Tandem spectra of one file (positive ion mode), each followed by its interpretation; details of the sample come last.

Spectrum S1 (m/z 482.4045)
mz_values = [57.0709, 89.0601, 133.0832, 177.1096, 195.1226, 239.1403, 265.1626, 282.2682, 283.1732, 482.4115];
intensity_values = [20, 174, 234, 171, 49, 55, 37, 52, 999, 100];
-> Ion formula C25H56NO7+; adduct and structure open. A better scan would help confirm this. Elutes at 1987 s.

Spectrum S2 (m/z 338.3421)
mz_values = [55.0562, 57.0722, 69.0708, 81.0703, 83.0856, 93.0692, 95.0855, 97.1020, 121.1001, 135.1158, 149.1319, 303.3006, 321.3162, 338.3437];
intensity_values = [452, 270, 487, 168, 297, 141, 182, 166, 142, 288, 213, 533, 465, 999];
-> Tentatively the lipid FA 22:1 amide (C22H43NO, [M+H]+). Elutes at 2077 s.

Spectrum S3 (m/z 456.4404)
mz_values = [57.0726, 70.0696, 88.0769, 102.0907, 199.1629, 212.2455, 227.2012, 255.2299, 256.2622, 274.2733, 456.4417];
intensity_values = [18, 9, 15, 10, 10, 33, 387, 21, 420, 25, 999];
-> Ion formula C28H58NO3+; adduct and structure open. A better scan would help confirm this. Elutes at 1992 s.

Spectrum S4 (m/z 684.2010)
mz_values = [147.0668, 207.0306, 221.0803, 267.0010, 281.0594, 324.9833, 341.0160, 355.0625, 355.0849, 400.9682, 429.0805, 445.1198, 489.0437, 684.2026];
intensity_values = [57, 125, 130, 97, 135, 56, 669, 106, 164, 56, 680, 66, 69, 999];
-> Reads as siloxane background ion. (p = 0.95). Elutes at 1954 s.

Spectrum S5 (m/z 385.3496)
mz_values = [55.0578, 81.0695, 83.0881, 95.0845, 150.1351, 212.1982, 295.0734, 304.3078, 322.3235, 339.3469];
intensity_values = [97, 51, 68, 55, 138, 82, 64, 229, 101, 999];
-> Tentative composition C23H46NO3+. The selected precursor is its M+1 isotope peak. Elutes at 2065 s.

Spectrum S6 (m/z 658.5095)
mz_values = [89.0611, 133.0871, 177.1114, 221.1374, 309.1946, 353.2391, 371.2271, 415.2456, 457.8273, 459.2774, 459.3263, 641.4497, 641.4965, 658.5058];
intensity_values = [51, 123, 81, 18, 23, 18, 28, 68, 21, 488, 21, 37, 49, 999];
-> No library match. No confident formula. Fragments with one fitting formula: 133.0871 C6H13O3+, 89.0611 C4H9O2+. Often a marker: 133.0871 (polyethylene glycol unit); isomers are possible. Elutes at 1986 s.

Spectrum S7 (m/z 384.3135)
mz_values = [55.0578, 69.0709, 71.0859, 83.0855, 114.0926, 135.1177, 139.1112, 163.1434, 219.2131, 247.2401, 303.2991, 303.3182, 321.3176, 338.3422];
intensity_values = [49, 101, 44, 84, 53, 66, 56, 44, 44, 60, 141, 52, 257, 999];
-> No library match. No confident formula. Fragments with one fitting formula: 135.1177 C10H15+, 114.0926 C6H12NO+, 83.0855 C6H11+, 69.0709 C5H9+. Elutes at 2067 s.

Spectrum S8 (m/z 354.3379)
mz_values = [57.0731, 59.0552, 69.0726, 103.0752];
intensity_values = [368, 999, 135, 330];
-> Tentative composition C22H44NO2+. A better scan would help confirm this. Elutes at 2014 s.

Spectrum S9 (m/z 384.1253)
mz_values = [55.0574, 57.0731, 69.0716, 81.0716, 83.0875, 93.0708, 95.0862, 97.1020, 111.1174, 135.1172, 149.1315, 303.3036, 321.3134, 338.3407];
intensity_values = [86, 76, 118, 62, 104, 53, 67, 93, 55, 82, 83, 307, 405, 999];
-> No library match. No confident formula. Fragments with one fitting formula: 135.1172 C10H15+, 111.1174 C8H15+, 97.1020 C7H13+, 95.0862 C7H11+, 93.0708 C7H9+. Elutes at 2071 s.

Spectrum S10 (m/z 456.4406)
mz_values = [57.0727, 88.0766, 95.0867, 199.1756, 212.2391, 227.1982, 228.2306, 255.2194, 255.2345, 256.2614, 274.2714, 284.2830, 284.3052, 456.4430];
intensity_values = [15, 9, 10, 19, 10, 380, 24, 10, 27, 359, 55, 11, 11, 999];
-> Tentative composition C28H58NO3+. A better scan would help confirm this. Elutes at 1993 s.

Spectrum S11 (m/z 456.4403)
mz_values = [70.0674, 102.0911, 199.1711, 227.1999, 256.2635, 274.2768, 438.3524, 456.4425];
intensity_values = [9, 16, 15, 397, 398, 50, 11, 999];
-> Tentative composition C28H58NO3+. (p = 0.83). Elutes at 1991 s.
Fragment ions: 102.0911 = C5H12NO+ | 227.1999 = C14H27O2+ | 256.2635 = C16H34NO+ | 456.4425 = C28H58NO3+ precursor

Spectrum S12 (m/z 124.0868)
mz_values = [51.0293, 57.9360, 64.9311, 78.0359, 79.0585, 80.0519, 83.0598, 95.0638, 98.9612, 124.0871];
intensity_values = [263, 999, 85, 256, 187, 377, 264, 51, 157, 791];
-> Ion C6H10N3+, likely [M+H]+ of C6H9N3; structure open. Some main peaks are unassigned, so the spectrum may be mixed. Elutes at 1952 s.

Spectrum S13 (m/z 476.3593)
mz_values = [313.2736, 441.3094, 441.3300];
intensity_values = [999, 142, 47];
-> Tentative composition C25H50NO7+. Elutes at 2039 s.
Fragment ions: 313.2736 = C19H37O3+

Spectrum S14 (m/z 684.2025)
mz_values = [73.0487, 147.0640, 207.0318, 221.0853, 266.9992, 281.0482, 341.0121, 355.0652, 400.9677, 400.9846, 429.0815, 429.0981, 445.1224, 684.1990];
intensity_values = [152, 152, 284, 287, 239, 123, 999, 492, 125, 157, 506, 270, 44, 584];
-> Reads as siloxane background ion. (p = 0.95). Elutes at 1958 s.

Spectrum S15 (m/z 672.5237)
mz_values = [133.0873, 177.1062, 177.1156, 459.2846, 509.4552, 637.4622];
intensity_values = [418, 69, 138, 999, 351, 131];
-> Tentative composition C34H74NO11+. A better scan would help confirm this. Elutes at 2024 s.

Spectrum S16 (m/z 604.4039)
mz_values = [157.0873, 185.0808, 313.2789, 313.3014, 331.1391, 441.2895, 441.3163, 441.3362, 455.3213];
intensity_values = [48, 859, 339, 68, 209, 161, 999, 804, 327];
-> Tentative composition C31H58NO10+. (p = 0.72). Elutes at 2047 s.
Fragment ions: 157.0873 = C8H13O3+ | 185.0808 = C9H13O4+ | 313.2789 = C22H35N+• | 331.1391 = C15H23O8+ | 441.3362 = C29H45O3+ | 455.3213 = C22H47O9+

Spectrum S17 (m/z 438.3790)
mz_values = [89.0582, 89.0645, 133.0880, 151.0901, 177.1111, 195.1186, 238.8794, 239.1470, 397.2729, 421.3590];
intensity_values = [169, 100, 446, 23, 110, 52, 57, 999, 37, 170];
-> Ion formula C23H52NO6+; adduct and structure open. A better scan would help confirm this. Elutes at 1996 s.

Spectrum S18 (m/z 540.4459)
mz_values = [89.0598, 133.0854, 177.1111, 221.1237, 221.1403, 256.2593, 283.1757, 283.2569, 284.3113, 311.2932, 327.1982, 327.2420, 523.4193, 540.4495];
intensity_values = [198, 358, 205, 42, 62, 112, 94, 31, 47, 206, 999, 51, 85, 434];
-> Ion formula C28H62NO8+; adduct and structure open. A better scan would help confirm this. Elutes at 2045 s.

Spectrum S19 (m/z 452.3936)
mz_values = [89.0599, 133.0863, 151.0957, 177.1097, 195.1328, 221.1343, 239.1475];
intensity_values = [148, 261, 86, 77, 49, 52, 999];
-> Tentative composition C24H54NO6+. A better scan would help confirm this. Elutes at 2048 s.

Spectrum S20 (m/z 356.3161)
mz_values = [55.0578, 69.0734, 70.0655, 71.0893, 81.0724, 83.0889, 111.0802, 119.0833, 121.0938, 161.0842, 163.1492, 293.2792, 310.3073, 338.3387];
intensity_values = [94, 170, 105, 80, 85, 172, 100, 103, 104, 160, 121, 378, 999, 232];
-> Ion formula C21H42NO3+; adduct and structure open. Elutes at 2006 s.

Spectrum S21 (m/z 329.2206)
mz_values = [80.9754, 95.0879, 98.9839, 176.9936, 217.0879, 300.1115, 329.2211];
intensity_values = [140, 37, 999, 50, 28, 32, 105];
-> Ion formula C16H35NaO3P+; adduct and structure open. This ion alone may not settle the call. Elutes at 2021 s.

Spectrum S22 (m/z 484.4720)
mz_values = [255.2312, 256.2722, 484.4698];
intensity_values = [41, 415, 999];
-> Tentative composition C30H62NO3+. A better scan would help confirm this. Elutes at 2026 s.

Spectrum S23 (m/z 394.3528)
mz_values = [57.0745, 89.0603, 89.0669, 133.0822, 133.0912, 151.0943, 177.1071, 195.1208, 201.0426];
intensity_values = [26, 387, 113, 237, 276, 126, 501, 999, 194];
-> Tentative composition C21H48NO5+. The call may need more than this one scan. Elutes at 1996 s.

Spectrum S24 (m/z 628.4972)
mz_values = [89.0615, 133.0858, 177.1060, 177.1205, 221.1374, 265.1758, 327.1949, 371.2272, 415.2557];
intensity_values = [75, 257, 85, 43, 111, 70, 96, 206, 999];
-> Ion C32H70NO10+, likely [M+NH4]+ of C32H66O10; structure open. (p = 0.88). Elutes at 2040 s.
Ranked candidates for C32H66O10 [M+NH4]+: CCCCCCCCCCCCCCOCCOCCOCCOCCOCCOCCOCCOCCOCCO, p=0.39 | CCCCCCCCCCCCC(C)OCCOCCOCCOCCOCCOCCOCCOCCOCCO (in silico), p=0.04 | other, p=0.57
Fragment ions: 133.0858 = C6H13O3+ | 221.1374 = C10H21O5+ | 371.2272 = C16H35O9+ | 415.2557 = C18H39O10+

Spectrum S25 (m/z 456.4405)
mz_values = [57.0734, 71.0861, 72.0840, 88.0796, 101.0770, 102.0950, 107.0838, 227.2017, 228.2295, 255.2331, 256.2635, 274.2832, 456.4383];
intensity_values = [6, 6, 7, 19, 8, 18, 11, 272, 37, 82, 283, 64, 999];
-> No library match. Candidate ion formulas, none certain: C28H58NO3+ (score 0.84, explains 57%). The first would be C28H57NO3 as [M+H]+. Under C28H58NO3+: peaks explained: 256.2635 C16H34NO+, 255.2331 C16H31O2+, 227.2017 C14H27O2+. Elutes at 1995 s.

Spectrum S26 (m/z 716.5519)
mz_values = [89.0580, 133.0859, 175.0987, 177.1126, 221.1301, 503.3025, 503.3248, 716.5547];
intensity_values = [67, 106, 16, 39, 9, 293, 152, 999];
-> Tentative composition C36H78NO12+. The call may need more than this one scan. Elutes at 2029 s.

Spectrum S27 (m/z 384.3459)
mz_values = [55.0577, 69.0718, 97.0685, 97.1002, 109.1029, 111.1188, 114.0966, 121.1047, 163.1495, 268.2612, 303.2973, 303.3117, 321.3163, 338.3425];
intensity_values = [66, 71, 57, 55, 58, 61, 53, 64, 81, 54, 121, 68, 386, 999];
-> Ion C23H46NO3+, likely [M+H]+ of C23H45NO3; structure open. A better scan would help confirm this. (p = 0.85). Elutes at 2066 s.
Ranked candidates for C23H45NO3 [M+H]+: 23-amino-23-oxotricosanoic acid, NC(=O)CCCCCCCCCCCCCCCCCCCCCC(=O)O, p=0.11 | other, p=0.89
Fragment ions: 163.1495 = C12H19+ | 321.3163 = C22H41O+ | 338.3425 = C22H44NO+

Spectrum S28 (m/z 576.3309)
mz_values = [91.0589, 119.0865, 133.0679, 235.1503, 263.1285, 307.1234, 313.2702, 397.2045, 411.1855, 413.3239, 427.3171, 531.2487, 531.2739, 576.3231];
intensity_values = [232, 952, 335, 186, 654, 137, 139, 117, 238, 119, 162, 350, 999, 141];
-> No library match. No confident formula. Neutral losses: C2H7N to 531.2739. Fragments with one fitting formula: 119.0865 C9H11+. Elutes at 2007 s.

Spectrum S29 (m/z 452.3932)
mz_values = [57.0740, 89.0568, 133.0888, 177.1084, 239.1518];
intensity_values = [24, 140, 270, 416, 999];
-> Tentative composition C24H54NO6+. Elutes at 2046 s.

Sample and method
Source given for the study: vinegar
Mass spectrometer: Agilent 5977B,  TripleTOF5600
Material: commercial vinegar
Project: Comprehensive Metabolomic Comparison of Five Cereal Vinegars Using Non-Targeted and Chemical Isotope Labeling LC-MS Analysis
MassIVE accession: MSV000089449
